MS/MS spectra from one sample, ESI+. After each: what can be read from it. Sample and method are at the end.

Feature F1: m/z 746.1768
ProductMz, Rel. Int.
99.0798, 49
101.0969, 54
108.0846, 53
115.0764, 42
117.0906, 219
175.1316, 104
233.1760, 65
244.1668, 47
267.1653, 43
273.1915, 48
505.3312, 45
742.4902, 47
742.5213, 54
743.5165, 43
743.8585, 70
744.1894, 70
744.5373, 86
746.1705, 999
Small ions: 117.0906 C6H13O2+, 99.0798 C6H11O+. No confident formula. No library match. Observed at 9.4 min.

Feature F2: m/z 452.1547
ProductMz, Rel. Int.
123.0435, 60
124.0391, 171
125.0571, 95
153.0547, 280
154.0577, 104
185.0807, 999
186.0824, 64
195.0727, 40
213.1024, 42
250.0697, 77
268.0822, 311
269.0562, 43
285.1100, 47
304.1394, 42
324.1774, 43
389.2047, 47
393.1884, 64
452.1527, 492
Small ions: 124.0391 C6H6NO2+, 123.0435 C7H7O2+. No confident formula. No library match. Observed at 2.8 min.

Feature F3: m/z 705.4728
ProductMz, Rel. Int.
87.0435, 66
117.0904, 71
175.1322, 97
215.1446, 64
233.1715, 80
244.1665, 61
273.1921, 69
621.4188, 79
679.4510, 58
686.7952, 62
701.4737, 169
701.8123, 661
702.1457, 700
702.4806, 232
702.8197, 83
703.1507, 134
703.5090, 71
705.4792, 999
Small ions: 117.0904 C6H13O2+, 87.0435 C4H7O2+. No confident formula. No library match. Observed at 9.9 min.

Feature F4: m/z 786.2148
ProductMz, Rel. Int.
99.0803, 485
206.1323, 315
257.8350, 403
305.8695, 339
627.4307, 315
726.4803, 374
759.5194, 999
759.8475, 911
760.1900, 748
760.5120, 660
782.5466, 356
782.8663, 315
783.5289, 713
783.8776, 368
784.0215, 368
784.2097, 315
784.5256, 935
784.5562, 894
Small ions: 99.0803 C6H11O+. No confident formula. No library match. Observed at 10.5 min.

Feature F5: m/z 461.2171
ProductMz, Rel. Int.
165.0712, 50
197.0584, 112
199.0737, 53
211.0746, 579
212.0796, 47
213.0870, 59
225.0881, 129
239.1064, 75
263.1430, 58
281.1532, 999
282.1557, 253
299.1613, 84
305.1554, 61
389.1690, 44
Ion C25H33O8+, likely [M+H]+ of C25H32O8; structure open. Estimated probability 0.85. Observed at 3.5 min.
Possible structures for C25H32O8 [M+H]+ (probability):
OCC1OC(OC2CCCCc3ccc(O)c(c3)-c3cc(ccc3O)CC2)C(O)C(O)C1O: 0.24
other: 0.76
Peaks:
197.0584 C13H9O2+
199.0737 C13H11O2+
211.0746 C14H11O2+
239.1064 C16H15O2+
281.1532 C19H21O2+ (C6H12O6 lost)
299.1613 C19H23O3+ (C6H10O5 lost)

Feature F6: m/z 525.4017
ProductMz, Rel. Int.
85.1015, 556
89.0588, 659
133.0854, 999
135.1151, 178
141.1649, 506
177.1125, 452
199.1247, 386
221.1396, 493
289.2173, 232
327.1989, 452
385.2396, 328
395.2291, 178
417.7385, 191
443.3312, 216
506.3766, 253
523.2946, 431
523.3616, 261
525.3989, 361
Small ions: 133.0854 C6H13O3+, 89.0588 C4H9O2+, 85.1015 C6H13+. Possible markers: 133.0854 (polyethylene glycol unit), 89.0588 (polyethylene glycol unit). No confident formula. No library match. Observed at 6.0 min.

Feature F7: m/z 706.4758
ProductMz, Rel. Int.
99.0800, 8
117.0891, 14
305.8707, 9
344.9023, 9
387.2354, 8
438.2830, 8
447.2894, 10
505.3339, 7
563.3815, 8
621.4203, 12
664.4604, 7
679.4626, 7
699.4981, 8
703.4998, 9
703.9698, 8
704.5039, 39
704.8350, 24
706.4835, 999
Neutral losses: HCN to 679.4626, C2H2O to 664.4604. Small ions: 99.0800 C6H11O+. No confident formula. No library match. Observed at 10.1 min.

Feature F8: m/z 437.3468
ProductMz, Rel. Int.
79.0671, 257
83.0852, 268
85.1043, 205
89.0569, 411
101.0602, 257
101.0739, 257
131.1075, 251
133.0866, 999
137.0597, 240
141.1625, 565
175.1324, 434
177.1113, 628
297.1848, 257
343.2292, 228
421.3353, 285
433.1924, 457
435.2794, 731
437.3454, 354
Best ion formula, uncertain: C23H49O7+. Some main peaks are unassigned, so the spectrum may be mixed. Observed at 6.0 min.

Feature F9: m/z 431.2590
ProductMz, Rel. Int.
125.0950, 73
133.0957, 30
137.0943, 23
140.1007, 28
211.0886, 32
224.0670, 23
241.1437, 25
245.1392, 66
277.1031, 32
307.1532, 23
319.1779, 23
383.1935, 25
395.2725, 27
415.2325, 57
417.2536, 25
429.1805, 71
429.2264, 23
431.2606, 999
No confident formula. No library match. Observed at 4.3 min.

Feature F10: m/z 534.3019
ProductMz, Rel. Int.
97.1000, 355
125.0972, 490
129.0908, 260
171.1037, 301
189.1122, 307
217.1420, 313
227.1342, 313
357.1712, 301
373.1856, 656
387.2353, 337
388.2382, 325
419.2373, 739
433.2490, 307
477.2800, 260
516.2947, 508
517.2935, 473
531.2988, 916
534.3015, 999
Small ions: 129.0908 C7H13O2+, 97.1000 C7H13+. No confident formula. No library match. Observed at 4.5 min.

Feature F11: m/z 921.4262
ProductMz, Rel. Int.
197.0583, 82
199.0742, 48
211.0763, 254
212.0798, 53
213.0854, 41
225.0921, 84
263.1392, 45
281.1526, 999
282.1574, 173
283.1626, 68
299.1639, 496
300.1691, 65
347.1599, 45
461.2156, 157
Ion C50H65O16+, likely [2M+H]+ of C25H32O8; structure open. Another ion of the same compound would help confirm this. Estimated probability 0.71. Observed at 3.5 min.
Peaks:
197.0583 C13H9O2+
199.0742 C13H11O2+
281.1526 C19H21O2+
299.1639 C19H23O3+
461.2156 C25H33O8+
